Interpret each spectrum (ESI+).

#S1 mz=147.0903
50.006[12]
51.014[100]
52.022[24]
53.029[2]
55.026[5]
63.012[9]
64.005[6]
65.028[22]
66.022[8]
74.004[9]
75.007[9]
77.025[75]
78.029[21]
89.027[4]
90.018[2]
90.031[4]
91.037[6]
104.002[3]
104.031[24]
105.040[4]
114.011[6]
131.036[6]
Ion formula C9H11N2+; adduct and structure open. A better scan would help confirm this. Much of the strong signal is not assigned to this ion. tR 59 s.

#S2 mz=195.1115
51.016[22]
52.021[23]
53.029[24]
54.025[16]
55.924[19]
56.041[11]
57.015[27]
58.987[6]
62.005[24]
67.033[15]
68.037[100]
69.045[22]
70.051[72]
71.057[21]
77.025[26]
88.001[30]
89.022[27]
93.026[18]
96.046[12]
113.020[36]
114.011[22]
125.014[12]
Tentative composition C10H15N2O2+. A better scan would help confirm this. Much of the strong signal is not assigned to this ion. tR 57 s.

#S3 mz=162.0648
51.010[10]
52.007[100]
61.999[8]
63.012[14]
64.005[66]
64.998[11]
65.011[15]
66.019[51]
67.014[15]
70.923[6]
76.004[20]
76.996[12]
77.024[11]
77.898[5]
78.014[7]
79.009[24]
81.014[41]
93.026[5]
Likely formula C8H7N3O ([M+H]+, ion C8H8N3O+). A better scan would help confirm this. (p = 0.89). tR 53 s.

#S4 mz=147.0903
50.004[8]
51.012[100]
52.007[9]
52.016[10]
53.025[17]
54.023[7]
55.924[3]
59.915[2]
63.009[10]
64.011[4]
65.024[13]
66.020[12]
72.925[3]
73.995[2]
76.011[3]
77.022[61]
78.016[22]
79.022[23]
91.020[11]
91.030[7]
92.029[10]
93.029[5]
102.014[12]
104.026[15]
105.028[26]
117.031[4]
Tentative composition C9H11N2+. This ion alone may not settle the call. Much of the strong signal is not assigned to this ion. tR 52 s.

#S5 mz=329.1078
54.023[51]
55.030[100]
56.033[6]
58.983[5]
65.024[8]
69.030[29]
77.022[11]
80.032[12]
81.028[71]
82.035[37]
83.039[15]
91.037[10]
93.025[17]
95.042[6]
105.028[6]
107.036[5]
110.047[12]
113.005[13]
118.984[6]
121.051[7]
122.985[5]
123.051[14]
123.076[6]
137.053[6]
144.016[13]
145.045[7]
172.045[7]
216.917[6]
Fragments with one fitting formula: 77.022 C2H5O3+, 55.030 C2H3N2+. No formula scored well. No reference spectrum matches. tR 54 s.

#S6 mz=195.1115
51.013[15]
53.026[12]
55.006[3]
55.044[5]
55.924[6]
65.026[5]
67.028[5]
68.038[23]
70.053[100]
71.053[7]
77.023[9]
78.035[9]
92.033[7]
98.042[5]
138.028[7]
Tentative composition C10H15N2O2+. (p = 0.53). tR 55 s.
Fragment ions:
- m/z 78.035 C5H4N+
- m/z 67.028 C3H3N2+

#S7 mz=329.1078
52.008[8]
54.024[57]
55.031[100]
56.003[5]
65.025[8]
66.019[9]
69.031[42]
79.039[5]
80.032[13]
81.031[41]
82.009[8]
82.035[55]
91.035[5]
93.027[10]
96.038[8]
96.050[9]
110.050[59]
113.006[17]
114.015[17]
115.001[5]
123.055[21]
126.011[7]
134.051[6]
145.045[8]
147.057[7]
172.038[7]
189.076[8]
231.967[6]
Fragments with one fitting formula: 115.001 C4H3O4+, 79.039 C2H7O3+. No formula scored well. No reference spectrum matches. tR 55 s.

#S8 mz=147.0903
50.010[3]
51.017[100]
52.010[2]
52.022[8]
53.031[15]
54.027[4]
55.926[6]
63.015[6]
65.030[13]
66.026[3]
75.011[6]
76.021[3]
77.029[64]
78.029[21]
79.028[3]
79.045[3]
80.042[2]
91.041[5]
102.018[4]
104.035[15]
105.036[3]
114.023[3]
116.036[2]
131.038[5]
Tentative composition C9H11N2+. Much of the strong signal is not assigned to this ion. tR 59 s.

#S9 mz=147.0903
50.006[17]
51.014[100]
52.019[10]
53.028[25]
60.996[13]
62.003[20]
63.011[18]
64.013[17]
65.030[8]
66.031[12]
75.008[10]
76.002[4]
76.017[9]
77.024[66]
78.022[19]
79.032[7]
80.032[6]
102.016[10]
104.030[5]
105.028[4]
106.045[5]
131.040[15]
Ion formula C9H11N2+; adduct and structure open. A better scan would help confirm this. Much of the strong signal is not assigned to this ion. tR 60 s.

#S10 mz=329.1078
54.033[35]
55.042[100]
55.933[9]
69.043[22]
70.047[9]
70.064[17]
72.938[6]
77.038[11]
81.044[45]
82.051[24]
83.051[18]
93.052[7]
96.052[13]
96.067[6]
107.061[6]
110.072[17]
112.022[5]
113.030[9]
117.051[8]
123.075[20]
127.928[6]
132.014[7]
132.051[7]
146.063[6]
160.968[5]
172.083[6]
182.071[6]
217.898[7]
Fragments with one fitting formula: 70.064 C4H8N+, 54.033 C3H4N+. Often a marker: 70.064 (proline immonium); isomers are possible. No formula scored well. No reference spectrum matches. tR 61 s.

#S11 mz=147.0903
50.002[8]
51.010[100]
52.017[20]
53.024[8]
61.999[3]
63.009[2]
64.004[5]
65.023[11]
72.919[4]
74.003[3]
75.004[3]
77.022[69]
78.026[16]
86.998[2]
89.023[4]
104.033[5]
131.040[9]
Tentative composition C9H11N2+. This ion alone may not settle the call. (p = 0.70). tR 58 s.
Fragment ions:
- m/z 52.017 C3H2N+
- m/z 50.002 C3N+

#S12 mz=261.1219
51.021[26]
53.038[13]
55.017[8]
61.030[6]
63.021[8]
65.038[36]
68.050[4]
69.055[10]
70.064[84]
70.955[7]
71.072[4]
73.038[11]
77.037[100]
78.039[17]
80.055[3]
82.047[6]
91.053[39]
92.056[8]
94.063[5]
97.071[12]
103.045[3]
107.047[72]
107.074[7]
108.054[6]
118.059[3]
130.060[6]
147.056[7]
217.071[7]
[M+H]+ of C14H16N2O3; probably cyclo(tyrosyl-prolyl), O=C1NC(Cc2ccc(O)cc2)C(=O)N2CCCC12 or a near isomer. (p = 0.90). tR 63 s.
Possible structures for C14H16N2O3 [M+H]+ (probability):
- 0.90 cyclo(tyrosyl-prolyl), O=C1NC(Cc2ccc(O)cc2)C(=O)N2CCCC12
- 0.10 not listed
Fragment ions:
- m/z 147.056 C8H7N2O+
- m/z 107.047 C7H7O+
- m/z 91.053 C7H7+
- m/z 77.037 C6H5+
- m/z 73.038 C2H5N2O+
- m/z 70.064 C4H8N+
- m/z 68.050 C4H6N+
- m/z 65.038 C5H5+
- m/z 61.030 C2H5O2+
- m/z 55.017 C3H3O+
- m/z 53.038 C4H5+

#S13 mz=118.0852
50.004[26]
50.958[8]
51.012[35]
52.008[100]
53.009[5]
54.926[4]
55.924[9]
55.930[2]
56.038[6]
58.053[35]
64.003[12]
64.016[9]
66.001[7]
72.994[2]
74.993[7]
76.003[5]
Tentative composition C5H12NO2+. A better scan would help confirm this. Much of the strong signal is not assigned to this ion. tR 53 s.

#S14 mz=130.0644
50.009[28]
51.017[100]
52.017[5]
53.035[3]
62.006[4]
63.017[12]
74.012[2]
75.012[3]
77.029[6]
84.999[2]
Tentative composition C9H8N+. Much of the strong signal is not assigned to this ion. tR 63 s.

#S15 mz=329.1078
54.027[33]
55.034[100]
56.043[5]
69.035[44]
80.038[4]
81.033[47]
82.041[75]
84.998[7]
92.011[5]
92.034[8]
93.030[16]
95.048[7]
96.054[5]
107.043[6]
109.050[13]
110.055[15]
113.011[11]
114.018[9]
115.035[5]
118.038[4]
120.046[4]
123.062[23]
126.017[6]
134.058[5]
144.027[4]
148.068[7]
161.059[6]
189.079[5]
Fragments with one fitting formula: 114.018 C4H4NO3+, 69.035 C4H5O+. No formula scored well. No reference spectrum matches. tR 60 s.

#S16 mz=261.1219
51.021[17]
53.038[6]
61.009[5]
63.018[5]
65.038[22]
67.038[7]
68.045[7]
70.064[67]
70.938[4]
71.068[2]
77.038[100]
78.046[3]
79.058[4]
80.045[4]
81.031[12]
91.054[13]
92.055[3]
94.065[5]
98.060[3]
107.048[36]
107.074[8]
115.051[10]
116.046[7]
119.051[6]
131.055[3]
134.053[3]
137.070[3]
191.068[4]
[M+H]+ of C14H16N2O3; probably cyclo(tyrosyl-prolyl), O=C1NC(Cc2ccc(O)cc2)C(=O)N2CCCC12 or a near isomer. (p = 0.89). tR 62 s.
Possible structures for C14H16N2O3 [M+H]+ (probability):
- 0.89 cyclo(tyrosyl-prolyl), O=C1NC(Cc2ccc(O)cc2)C(=O)N2CCCC12
- 0.11 not listed
Fragment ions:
- m/z 191.068 C11H11O3+
- m/z 115.051 C4H7N2O2+
- m/z 107.048 C7H7O+
- m/z 94.065 C6H8N+
- m/z 91.054 C7H7+
- m/z 77.038 C6H5+
- m/z 70.064 C4H8N+
- m/z 65.038 C5H5+
- m/z 53.038 C4H5+

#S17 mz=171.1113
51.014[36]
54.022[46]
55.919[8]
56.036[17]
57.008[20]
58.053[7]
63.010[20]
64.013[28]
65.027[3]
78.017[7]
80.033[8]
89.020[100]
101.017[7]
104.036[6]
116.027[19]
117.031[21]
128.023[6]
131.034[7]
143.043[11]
Tentative composition C8H15N2O2+. A better scan would help confirm this. Much of the strong signal is not assigned to this ion. tR 53 s.

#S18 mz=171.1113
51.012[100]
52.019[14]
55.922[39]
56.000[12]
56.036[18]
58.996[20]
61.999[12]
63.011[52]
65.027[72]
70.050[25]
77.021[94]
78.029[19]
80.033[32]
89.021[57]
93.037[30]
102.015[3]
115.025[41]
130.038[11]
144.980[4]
Tentative composition C8H15N2O2+. A better scan would help confirm this. Much of the strong signal is not assigned to this ion. tR 54 s.

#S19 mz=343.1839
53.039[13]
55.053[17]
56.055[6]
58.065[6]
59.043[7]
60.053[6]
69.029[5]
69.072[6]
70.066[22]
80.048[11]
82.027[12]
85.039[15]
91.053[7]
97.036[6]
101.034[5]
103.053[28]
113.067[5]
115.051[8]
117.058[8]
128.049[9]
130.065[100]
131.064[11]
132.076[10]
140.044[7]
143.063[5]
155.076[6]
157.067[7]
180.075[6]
Fragments with one fitting formula: 130.065 C9H8N+, 85.039 C3H5N2O+, 70.066 C4H8N+, 58.065 C3H8N+, 55.053 C4H7+, 53.039 C4H5+. Often a marker: 130.065 (indole methylene), 70.066 (proline immonium); isomers are possible. No formula scored well. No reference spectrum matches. tR 51 s.

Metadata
Organism: Antarctic bacteria
MS platform: Agilent QTOF
This injection: treatment: sodium nitroprusside (SNP); medium: YES
Study: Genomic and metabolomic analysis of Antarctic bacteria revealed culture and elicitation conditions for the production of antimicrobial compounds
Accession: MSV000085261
